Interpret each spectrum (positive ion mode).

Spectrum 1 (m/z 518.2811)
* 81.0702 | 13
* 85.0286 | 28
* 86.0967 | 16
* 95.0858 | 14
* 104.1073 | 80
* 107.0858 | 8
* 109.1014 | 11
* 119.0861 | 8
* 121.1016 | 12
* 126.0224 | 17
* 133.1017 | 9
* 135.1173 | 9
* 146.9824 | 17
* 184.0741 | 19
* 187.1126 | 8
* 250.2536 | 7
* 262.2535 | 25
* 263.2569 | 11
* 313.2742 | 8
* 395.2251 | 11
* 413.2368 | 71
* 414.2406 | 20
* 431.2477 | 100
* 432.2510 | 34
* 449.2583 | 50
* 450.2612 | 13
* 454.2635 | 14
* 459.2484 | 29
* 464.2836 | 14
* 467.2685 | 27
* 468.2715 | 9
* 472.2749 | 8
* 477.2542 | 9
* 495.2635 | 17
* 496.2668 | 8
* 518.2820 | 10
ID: Tentative composition C22H40N5O9+. The call may need more than this one scan. (p = 0.55). Retention time: 4.6 min.

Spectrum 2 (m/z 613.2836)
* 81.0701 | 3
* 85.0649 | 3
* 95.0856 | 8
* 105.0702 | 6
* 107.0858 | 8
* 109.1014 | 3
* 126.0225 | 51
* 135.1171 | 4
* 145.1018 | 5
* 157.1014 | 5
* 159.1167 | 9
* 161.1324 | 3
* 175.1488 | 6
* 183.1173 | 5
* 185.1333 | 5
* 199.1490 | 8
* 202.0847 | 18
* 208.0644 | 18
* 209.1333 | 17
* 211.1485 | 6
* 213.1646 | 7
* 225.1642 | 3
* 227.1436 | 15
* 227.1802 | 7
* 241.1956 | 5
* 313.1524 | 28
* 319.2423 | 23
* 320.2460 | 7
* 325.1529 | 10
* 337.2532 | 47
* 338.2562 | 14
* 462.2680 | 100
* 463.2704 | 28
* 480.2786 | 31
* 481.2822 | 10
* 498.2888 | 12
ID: The ion is C26H49N2O10S2+. Class: Steroids and steroid derivatives. (p = 0.99). Retention time: 4.6 min.

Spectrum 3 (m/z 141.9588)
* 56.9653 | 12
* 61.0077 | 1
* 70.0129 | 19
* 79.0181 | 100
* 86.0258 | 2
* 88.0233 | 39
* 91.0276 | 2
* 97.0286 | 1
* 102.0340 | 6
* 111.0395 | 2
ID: Unknown. Retention time: 4.6 min.

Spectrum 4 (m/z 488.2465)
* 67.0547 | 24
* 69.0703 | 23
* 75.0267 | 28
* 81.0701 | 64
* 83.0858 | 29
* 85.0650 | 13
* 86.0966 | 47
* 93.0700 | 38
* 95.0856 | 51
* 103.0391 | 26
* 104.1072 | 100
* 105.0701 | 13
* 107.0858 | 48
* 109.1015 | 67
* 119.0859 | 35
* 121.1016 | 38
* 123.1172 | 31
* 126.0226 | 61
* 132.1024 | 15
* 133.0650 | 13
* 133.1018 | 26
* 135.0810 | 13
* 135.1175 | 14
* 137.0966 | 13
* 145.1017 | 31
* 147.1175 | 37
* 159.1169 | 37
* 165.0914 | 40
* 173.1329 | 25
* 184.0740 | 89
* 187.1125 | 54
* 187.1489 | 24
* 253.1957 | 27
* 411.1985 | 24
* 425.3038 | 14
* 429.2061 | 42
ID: By mass alone: 109.1015 C8H13+, 104.1072 C5H14NO+, 81.0701 C6H9+. Formula candidates: C27H38NO5S+ (95% of fragment height). Retention time: 4.6 min.

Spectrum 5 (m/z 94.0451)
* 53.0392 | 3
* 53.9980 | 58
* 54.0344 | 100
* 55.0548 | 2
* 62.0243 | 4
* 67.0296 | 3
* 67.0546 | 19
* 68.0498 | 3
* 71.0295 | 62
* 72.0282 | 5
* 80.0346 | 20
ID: Unassigned. Retention time: 4.6 min.

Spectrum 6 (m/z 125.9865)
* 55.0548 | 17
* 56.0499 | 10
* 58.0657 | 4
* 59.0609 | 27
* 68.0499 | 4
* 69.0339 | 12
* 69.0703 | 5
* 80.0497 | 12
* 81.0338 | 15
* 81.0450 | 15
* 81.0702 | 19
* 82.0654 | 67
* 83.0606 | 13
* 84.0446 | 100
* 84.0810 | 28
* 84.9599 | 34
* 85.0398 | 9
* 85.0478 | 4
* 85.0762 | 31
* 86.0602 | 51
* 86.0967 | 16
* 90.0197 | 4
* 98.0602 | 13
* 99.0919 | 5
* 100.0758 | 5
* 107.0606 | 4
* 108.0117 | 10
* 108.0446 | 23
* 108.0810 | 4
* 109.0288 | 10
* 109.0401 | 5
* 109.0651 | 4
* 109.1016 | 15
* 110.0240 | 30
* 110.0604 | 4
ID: Unknown. Retention time: 4.6 min.

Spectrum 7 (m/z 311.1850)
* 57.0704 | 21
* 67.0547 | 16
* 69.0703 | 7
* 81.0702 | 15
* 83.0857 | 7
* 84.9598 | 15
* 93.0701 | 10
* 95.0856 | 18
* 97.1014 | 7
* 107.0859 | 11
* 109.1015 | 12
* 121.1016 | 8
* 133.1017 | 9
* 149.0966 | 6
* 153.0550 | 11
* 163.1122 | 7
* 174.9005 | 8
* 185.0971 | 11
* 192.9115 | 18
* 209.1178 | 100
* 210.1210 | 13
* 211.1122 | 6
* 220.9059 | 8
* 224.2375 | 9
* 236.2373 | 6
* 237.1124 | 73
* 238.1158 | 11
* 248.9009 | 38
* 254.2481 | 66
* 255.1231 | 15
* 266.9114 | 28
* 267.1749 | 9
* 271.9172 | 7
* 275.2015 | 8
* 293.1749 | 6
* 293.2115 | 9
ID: Precursor loses C4H8 to 255.1231. Likely formula C17H26O5 ([M+H]+, ion C17H27O5+). A better scan would help confirm this. (p = 0.82). Retention time: 4.6 min.

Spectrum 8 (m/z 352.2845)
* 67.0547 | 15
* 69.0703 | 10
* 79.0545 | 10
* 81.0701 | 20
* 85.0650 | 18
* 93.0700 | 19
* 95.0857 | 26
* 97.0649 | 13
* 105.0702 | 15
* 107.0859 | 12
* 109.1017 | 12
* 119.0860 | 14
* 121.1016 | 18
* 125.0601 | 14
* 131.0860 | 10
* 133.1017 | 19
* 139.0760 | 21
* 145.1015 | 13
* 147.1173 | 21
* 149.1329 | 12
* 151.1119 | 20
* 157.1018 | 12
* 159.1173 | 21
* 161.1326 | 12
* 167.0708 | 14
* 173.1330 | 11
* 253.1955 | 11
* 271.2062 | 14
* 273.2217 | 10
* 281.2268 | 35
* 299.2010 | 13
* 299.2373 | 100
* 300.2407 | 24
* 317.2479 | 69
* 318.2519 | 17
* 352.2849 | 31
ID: Precursor loses H2O + NH3 to 317.2479. Likely formula C21H34O3 ([M+NH4]+, ion C21H38NO3+). Class: Steroids and steroid derivatives. (p = 0.89). Retention time: 4.6 min.
Possible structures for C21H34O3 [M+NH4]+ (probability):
  0.14 5alpha-pregnan-3alpha,11beta-diol-20-one, CC(=O)C1CCC2C3CCC4CC(O)CCC4(C)C3C(O)CC12C
  0.10 CC(=O)C1CCC2C3CC(O)C4CC(O)CCC4(C)C3CCC12C
  0.04 3alpha,12alpha-Dihydroxy-5beta-pregnan-20-one, CC(=O)C1CCC2C3CCC4CC(O)CCC4(C)C3CC(O)C12C
  0.04 CC(=O)C1(O)CCC2C3CCC4CC(O)CCC4(C)C3CCC21C
  0.68 other

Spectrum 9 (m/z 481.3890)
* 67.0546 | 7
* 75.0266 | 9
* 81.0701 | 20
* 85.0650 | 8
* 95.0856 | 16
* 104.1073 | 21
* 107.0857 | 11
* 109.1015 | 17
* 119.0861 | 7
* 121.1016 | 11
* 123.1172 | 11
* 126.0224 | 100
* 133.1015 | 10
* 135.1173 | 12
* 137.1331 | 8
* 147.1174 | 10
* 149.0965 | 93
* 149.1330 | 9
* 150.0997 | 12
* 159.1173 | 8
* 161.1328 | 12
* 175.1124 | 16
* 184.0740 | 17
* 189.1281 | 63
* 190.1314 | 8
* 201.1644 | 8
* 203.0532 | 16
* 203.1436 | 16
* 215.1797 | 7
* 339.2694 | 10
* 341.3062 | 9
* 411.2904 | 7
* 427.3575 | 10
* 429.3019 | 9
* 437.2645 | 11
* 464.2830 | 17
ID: By mass alone: 149.0965 C10H13O+, 104.1073 C5H14NO+, 81.0701 C6H9+. Retention time: 4.6 min.

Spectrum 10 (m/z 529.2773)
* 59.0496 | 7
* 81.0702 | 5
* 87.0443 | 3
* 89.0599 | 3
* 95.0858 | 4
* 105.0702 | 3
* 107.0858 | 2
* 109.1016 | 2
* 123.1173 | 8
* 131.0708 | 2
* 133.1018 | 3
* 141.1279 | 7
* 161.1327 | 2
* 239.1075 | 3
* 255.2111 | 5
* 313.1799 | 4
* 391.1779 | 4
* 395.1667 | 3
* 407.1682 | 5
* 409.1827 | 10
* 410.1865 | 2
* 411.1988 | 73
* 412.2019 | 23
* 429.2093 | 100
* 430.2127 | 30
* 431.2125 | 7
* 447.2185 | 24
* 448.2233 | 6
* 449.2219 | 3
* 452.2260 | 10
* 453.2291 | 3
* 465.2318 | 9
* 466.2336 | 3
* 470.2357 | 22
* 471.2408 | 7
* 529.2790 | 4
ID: Tentative composition C28H42NaO8+. A better scan would help confirm this. Retention time: 4.6 min.

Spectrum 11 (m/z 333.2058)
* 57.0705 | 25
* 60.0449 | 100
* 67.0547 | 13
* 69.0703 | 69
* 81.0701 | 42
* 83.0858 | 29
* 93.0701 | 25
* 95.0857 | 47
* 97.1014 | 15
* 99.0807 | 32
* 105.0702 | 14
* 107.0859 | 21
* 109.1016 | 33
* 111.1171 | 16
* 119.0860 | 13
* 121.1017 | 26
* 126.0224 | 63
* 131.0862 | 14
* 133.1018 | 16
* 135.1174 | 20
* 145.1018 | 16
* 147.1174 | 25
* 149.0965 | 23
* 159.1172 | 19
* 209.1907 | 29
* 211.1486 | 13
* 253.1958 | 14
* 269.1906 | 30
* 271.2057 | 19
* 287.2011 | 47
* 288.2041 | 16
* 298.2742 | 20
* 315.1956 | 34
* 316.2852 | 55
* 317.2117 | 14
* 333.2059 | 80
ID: Precursor loses H2O to 315.1956, CH2O2 to 287.2011, CH2O2 + H2O to 269.1906. Peaks explained: 287.2011 C19H27O2+, 95.0857 C7H11+, 69.0703 C5H9+. The ion is C20H29O4+. (p = 0.99). Retention time: 4.6 min.
Possible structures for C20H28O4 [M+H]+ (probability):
  0.06 Gibberellin A12, C=C1CC23CC1CCC2C1(C)CCCC(C)(C(=O)O)C1C3C(=O)O
  0.04 C=C1C(=O)C23CCC4C(C)(C(=O)O)CCCC4(C)C2CCC1(O)C3
  0.90 other

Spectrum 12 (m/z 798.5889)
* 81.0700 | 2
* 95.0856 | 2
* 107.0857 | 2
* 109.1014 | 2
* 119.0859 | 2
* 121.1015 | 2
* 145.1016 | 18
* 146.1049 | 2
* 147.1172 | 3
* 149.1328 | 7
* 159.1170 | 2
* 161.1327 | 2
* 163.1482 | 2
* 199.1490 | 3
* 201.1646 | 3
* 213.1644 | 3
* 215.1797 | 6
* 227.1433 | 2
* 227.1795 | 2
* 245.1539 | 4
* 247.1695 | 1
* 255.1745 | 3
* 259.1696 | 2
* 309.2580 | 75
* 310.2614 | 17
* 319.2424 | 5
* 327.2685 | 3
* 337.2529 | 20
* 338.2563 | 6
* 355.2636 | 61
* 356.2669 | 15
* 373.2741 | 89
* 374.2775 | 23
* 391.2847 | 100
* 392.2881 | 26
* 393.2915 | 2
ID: [2M+NH4]+ of C24H38O4; probably 12-Ketolithocholic acid, CC(CCC(=O)O)C1CCC2C3CCC4CC(O)CCC4(C)C3CC(=O)C12C or a near isomer. This ion alone may not settle the call. (p = 0.77). Retention time: 4.7 min.

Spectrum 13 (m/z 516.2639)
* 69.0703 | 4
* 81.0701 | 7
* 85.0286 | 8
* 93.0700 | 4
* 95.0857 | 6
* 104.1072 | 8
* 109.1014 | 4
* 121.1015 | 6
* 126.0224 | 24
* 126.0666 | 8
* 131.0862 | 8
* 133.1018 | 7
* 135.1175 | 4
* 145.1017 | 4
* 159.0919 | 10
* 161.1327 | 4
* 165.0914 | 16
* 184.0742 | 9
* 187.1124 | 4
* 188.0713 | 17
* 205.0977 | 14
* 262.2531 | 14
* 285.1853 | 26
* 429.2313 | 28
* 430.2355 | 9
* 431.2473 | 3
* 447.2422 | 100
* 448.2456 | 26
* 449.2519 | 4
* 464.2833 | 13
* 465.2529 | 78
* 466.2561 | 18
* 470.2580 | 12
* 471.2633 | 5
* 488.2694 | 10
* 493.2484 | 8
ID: Precursor loses CO to 488.2694, CH2O2 to 470.2580. By mass alone: 159.0919 C10H11N2+, 131.0862 C10H11+, 104.1072 C5H14NO+. Formula candidates: C25H42NO8S+ (88% of fragment height). Retention time: 4.7 min.

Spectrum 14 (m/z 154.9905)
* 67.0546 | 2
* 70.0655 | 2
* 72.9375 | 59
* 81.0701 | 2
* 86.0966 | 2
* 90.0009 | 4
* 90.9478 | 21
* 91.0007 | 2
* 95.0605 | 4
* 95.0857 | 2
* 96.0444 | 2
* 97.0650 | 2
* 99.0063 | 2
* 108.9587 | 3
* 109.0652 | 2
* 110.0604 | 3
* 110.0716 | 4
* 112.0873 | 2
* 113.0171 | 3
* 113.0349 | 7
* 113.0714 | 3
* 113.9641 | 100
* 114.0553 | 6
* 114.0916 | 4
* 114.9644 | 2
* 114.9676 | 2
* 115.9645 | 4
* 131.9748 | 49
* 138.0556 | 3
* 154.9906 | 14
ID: Reads as inorganic or metal-containing ion. (p = 0.80). Retention time: 4.6 min.

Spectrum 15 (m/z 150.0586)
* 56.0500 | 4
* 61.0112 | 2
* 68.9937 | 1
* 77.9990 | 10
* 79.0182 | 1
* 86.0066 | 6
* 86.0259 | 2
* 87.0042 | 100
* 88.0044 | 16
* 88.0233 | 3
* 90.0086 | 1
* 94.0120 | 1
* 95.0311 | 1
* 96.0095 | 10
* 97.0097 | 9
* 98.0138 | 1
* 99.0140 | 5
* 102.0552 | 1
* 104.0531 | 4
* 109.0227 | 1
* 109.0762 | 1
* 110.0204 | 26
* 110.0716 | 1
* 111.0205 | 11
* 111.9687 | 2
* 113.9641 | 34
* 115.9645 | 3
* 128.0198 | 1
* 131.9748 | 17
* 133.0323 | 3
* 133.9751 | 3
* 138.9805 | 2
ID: The ion is C5H12NO2S+. Much of the strong signal is not assigned to this ion. Retention time: 4.6 min.

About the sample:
Organism or sample type: Mus musculus
Mass spectrometer: Q-Exactive
Study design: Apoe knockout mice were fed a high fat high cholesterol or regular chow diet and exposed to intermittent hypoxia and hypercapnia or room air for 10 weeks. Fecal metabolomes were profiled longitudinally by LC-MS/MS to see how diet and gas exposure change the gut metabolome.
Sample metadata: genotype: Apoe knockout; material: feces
Dataset: ApoEKO IHC mousegut
